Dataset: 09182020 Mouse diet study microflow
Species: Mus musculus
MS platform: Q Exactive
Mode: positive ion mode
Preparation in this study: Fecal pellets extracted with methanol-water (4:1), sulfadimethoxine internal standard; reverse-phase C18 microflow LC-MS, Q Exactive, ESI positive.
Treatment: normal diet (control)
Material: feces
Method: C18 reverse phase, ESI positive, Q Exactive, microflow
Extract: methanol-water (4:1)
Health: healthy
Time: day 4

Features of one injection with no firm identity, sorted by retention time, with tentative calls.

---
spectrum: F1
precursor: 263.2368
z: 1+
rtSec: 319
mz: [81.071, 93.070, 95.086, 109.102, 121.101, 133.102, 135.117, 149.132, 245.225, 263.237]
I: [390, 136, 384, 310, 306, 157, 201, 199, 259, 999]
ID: Composition C18H31O+; not identified further. Class: Fatty Acyls.

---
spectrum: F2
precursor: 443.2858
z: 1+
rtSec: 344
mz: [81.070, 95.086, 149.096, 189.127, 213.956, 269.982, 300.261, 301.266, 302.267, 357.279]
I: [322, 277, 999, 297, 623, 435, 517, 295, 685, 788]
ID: Losses from the precursor: C2H8NO4P to 302.267. Low-mass fragments fit 149.096 C10H13O+, 95.086 C7H11+, 81.070 C6H9+.

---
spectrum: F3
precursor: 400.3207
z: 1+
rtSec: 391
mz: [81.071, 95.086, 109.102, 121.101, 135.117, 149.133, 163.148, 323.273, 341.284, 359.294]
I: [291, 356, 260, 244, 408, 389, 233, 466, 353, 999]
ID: Composition C26H42NO2+; not identified further. Class: Steroids and steroid derivatives. This scan alone may not settle the call.

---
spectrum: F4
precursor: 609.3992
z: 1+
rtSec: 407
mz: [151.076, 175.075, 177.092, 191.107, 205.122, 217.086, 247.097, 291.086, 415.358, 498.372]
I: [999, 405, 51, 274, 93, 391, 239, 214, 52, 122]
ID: Ion C34H57O9+, likely [M+H]+ of C34H56O9; structure open. Class: Prenol lipids.

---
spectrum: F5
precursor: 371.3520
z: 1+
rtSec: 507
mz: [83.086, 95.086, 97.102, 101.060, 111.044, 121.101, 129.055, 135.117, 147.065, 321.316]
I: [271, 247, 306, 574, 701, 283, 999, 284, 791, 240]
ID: Tentative composition C23H47O3+.

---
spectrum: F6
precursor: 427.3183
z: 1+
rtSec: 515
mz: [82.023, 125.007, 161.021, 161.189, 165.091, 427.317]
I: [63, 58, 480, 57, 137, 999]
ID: Tentative formulas, best first: C26H44NaO3+, score 0.11.

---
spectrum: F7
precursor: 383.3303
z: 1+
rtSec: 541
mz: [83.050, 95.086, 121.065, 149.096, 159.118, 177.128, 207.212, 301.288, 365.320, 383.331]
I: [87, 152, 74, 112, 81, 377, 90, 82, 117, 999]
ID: [M+H]+ of C27H42O; best candidate, uncertain: Cholest-4,6-Dien-3-One, CC(C)CCCC(C)C1CCC2C3C=CC4=CC(=O)CCC4(C)C3CCC12C. Class: Steroids and steroid derivatives.
Possible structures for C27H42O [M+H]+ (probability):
- Cholest-4,6-Dien-3-One, CC(C)CCCC(C)C1CCC2C3C=CC4=CC(=O)CCC4(C)C3CCC12C 0.66
- none of these 0.34

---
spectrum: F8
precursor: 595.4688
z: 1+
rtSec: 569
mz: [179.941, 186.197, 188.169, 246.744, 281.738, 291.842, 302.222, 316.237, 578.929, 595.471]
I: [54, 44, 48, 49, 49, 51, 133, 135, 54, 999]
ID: Tentative composition C37H64NaO4+. This ion alone may not settle the call.
